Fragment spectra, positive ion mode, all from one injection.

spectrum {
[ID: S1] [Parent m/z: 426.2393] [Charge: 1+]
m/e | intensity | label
67.0546 | 4.6 | C5H7+
79.0545 | 3.9 | 
81.0701 | 4.1 | C6H9+
91.0542 | 2.6 | 
93.0700 | 3.9 | 
95.0855 | 3.6 | 
98.0601 | 11.4 | C5H8NO+
109.1009 | 2.5 | 
119.0852 | 4.0 | C9H11+
124.0754 | 2.2 | 
133.1009 | 3.6 | 
138.0909 | 2.1 | 
142.0262 | 9.7 | C2H9NO4P+
147.1163 | 2.2 | 
179.1081 | 2.2 | 
179.1485 | 2.0 | 
187.1473 | 2.0 | 
192.1379 | 3.0 | 
206.1535 | 2.3 | 
243.2102 | 4.6 | C18H27+
254.2474 | 4.8 | C16H32NO+
285.2212 | 2.1 | 
328.2402 | 3.0 | 
328.2627 | 100.0 | C22H34NO+
426.2392 | 27.8 | C22H37NO5P+ precursor
}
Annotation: Tentatively the lipid FA 20:5 amide of ethanolamine phosphate (C22H36NO5P, [M+H]+). Observed at 13.5 min.

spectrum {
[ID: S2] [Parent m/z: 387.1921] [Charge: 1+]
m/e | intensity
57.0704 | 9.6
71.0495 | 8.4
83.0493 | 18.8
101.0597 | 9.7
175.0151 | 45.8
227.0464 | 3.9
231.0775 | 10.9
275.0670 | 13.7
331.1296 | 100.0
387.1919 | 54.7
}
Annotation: Ion formula probably C21H27N2O5+. Observed at 13.5 min.

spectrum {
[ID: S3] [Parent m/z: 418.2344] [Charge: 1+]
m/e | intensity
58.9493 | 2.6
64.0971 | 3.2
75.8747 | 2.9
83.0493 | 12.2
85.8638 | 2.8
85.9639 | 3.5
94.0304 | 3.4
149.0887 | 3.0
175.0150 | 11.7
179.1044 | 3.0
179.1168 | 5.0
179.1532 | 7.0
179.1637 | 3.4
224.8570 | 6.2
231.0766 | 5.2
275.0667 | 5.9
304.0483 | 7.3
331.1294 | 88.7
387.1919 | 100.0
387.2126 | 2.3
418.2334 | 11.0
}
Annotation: Precursor loses CH5N to 387.1919. Tentative formulas, best first: C20H37NO6P+ (score 0.56, explains 49%). If right, neutral C20H36NO6P, [M+H]+. If C20H37NO6P+: peaks explained: 387.1919 C19H32O6P+, 331.1294 C15H24O6P+, 275.0667 C11H16O6P+, 175.0150 C6H8O4P+, 83.0493 C5H7O+. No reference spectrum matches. Observed at 13.6 min.

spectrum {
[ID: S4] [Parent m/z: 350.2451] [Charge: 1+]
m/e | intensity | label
53.9324 | 2.2 | 
56.0497 | 2.1 | 
57.0703 | 2.5 | 
62.0605 | 100.0 | C2H8NO+
68.0727 | 2.3 | 
83.0857 | 2.8 | 
88.8741 | 2.2 | 
95.0856 | 3.2 | 
109.1011 | 3.5 | 
123.0385 | 2.5 | 
123.9237 | 2.6 | 
130.9996 | 2.7 | 
177.1971 | 2.5 | 
179.0863 | 2.7 | 
179.1205 | 3.0 | 
179.1442 | 4.1 | 
203.9676 | 2.7 | 
296.2577 | 49.7 | 
314.2681 | 4.8 | 
332.2344 | 8.7 | C22H31NNa+
350.2465 | 11.9 | C22H33NNaO+ precursor
}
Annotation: Ion formula probably C22H33NNaO+. This ion alone may not settle the call. Observed at 13.7 min.

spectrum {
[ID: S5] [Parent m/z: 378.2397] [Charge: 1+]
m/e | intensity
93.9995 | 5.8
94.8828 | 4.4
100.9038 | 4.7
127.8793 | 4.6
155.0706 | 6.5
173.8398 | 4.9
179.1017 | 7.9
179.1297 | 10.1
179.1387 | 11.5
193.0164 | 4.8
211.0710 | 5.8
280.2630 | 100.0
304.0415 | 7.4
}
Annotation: Precursor loses H3PO4 to 280.2630. Tentative formulas, best first: C18H37NO5P+ (score 0.23, explains 39%). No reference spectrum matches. Observed at 13.7 min.

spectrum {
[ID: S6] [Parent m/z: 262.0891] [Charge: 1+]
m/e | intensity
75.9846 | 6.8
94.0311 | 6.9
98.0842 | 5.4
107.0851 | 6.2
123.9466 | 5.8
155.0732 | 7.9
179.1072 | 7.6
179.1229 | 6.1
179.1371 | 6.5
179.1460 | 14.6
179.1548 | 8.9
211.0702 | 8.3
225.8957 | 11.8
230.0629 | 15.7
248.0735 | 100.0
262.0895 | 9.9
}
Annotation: Precursor loses CH4O to 230.0629. Tentative formulas, best first: C14H16NO2S+ (score 0.69, explains 38%). If right, neutral C14H15NO2S, [M+H]+. If C14H16NO2S+: main product ions: 248.0735 C13H14NO2S+, 230.0629 C13H12NOS+, 107.0851 C8H11+, 94.0311 C2H8NOS+, 75.9846 CH2NOS+. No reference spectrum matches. Observed at 13.8 min.

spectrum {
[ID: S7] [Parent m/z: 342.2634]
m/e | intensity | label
62.0605 | 57.8 | C2H8NO+
86.0330 | 7.6 | 
93.9160 | 5.7 | 
108.1439 | 7.2 | 
179.1025 | 6.7 | 
179.1142 | 6.5 | 
179.1385 | 13.4 | 
179.1470 | 10.9 | 
179.1692 | 6.1 | 
224.9739 | 7.5 | 
224.9842 | 12.6 | 
278.2108 | 15.4 | C17H28NO2+
296.2215 | 100.0 | C17H30NO3+
304.0521 | 12.3 | 
309.6936 | 7.0 | 
324.2519 | 7.5 | C19H34NO3+
342.2625 | 30.6 | C19H36NO4+ precursor
}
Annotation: Ion formula probably C19H36NO4+. Observed at 13.8 min.

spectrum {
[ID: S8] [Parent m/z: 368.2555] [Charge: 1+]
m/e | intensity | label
60.0448 | 6.7 | C2H6NO+
67.0546 | 7.5 | C5H7+
75.9885 | 8.9 | 
81.0702 | 7.5 | C6H9+
83.0857 | 6.3 | C6H11+
97.1010 | 8.3 | C7H13+
108.9894 | 5.7 | 
109.1010 | 8.6 | C8H13+
152.8213 | 5.8 | 
155.0791 | 6.8 | 
169.2203 | 7.7 | 
179.1412 | 13.3 | 
179.1494 | 12.0 | 
179.8539 | 7.4 | 
225.1722 | 19.0 | 
252.2680 | 41.0 | 
270.2783 | 100.0 | C17H36NO+
304.0466 | 13.6 | 
368.2547 | 59.6 | C17H39NO5P+ precursor
}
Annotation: Likely the lipid SPBP 17:0;O2 (C17H38NO5P, [M+H]+). Observed at 13.8 min.

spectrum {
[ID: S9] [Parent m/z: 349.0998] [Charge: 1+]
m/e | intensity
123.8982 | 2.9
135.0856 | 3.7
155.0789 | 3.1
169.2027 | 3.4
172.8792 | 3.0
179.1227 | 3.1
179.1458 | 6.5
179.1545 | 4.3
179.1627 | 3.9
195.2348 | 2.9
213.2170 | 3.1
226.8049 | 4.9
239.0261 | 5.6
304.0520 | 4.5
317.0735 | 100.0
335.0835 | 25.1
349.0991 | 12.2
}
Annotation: Precursor loses CH4O to 317.0735. Tentative formulas, best first: C14H18N2NaO7+ (score 0.09, explains 39%). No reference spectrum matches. Observed at 13.8 min.

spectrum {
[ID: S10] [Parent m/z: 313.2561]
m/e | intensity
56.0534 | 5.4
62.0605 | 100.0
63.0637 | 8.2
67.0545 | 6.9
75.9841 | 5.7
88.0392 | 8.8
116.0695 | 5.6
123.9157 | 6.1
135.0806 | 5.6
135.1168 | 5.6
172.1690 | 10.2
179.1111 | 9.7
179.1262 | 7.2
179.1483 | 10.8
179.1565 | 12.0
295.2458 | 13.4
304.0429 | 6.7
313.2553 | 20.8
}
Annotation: Tentatively the lipid NAE 16:2;O (C18H33NO3, [M+H]+). The selected precursor is its M+1 isotope peak. Observed at 13.8 min.

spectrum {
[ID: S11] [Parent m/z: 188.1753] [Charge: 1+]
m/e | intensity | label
50.9349 | 4.8 | 
52.0687 | 5.5 | 
58.0656 | 10.4 | C3H8N+
72.0811 | 100.0 | C4H10N+
75.9857 | 9.6 | 
87.1106 | 4.8 | 
91.1191 | 6.6 | 
93.9947 | 5.5 | 
95.0760 | 5.6 | 
100.0756 | 70.2 | C5H10NO+
104.0368 | 5.6 | 
112.1116 | 10.3 | C7H14N+
114.0911 | 22.6 | C6H12NO+
117.1016 | 7.0 | C5H13N2O+
123.9169 | 5.7 | 
165.0180 | 8.9 | 
171.1489 | 55.5 | C9H19N2O+
179.1234 | 6.2 | 
179.1477 | 12.6 | 
179.1568 | 7.7 | 
188.1752 | 49.1 | C9H22N3O+ precursor
}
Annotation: Tentatively N1-Acetylspermidine, CC(=O)NCCCNCCCCN (C9H21N3O, [M+H]+). Observed at 13.8 min.
Chance of each structure for C9H21N3O [M+H]+: 0.51 N1-Acetylspermidine, CC(=O)NCCCNCCCCN; 0.49 none of these

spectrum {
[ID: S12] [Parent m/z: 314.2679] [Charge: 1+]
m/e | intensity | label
57.0704 | 3.3 | 
62.0605 | 100.0 | C2H8NO+
69.0702 | 2.8 | 
81.0700 | 3.1 | 
83.0857 | 2.0 | 
95.0855 | 3.8 | 
109.1010 | 2.6 | 
217.1942 | 2.2 | 
296.2577 | 35.5 | C18H34NO2+
297.2417 | 5.9 | C18H33O3+
314.2681 | 18.5 | C18H36NO3+ precursor
}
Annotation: C18H36NO3+; most likely C18H35NO3 as [M+H]+. No structure assigned. Likely class: Organonitrogen compounds. Observed at 13.8 min.

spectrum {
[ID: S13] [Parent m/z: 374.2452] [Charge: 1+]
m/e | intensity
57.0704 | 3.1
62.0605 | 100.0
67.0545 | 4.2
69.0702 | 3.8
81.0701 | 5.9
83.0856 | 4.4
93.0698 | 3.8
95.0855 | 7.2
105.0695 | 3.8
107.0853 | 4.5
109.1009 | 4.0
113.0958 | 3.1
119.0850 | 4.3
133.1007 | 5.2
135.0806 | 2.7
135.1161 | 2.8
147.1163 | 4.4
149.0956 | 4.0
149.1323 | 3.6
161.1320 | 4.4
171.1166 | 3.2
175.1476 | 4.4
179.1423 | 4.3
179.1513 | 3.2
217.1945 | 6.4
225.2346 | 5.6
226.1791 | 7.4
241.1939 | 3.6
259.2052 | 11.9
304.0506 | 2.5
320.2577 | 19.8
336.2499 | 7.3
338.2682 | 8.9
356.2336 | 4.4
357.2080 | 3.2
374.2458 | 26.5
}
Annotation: By mass alone: 133.1007 C10H13+, 95.0855 C7H11+, 81.0701 C6H9+. No formula scored well. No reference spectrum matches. Observed at 13.8 min.

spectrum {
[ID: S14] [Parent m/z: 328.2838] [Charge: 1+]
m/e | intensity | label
51.0035 | 2.7 | 
55.0548 | 3.4 | 
62.0605 | 100.0 | C2H8NO+
69.0702 | 3.7 | 
81.0701 | 8.3 | C6H9+
83.0857 | 3.8 | 
95.0855 | 7.4 | C7H11+
98.0599 | 3.2 | 
104.1148 | 3.3 | 
105.9427 | 3.3 | 
123.9297 | 2.9 | 
135.0931 | 3.3 | 
155.0798 | 2.9 | 
161.1327 | 3.1 | 
169.2043 | 3.4 | 
169.2181 | 3.2 | 
179.1073 | 4.0 | 
179.1214 | 4.7 | 
179.1462 | 5.1 | 
188.1278 | 4.6 | C9H18NO3+
210.9205 | 3.1 | 
226.1711 | 5.2 | 
226.7564 | 3.4 | 
304.0506 | 4.3 | 
310.2727 | 35.6 | C19H36NO2+
328.2843 | 10.0 | C19H38NO3+ precursor
}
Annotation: Tentatively the lipid NAE 17:1;O (C19H37NO3, [M+H]+). Observed at 13.9 min.

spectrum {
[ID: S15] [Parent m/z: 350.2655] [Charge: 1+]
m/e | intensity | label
62.0605 | 31.7 | C2H8NO+
81.8844 | 2.3 | 
83.9832 | 2.3 | 
123.9196 | 3.1 | 
155.0828 | 2.5 | 
179.1256 | 5.7 | 
179.1403 | 3.8 | C10H20NaO+
179.1485 | 4.1 | 
179.1695 | 2.9 | 
200.9992 | 2.8 | 
225.1694 | 4.7 | 
225.1810 | 5.3 | 
258.7173 | 2.6 | 
296.2576 | 15.5 | C18H34NO2+
314.2684 | 3.8 | C18H36NO3+
350.2656 | 100.0 | C19H37NNaO3+ precursor
}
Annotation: Tentatively the lipid NAE 17:1;O (C19H37NO3, [M+Na]+). This ion alone may not settle the call. Observed at 13.9 min.

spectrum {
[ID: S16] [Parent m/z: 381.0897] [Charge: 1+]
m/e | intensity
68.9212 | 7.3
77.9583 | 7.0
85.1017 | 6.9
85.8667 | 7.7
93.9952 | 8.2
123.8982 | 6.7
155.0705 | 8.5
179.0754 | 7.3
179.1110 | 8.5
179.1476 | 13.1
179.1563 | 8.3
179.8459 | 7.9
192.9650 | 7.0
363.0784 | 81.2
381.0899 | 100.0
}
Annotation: Precursor loses H2O to 363.0784. Tentative formulas, best first: C20H17N2O4S+ (score 0.14, explains 26%). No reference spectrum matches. Observed at 13.9 min.

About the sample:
Run type: pooled QC
Method: positive ionization, MS/MS, C18 HPLC-HRMS
Dataset: Comparative metabolomics with Metaboseek reveals functions of peroxisomal alpha-oxidation in C. elegans
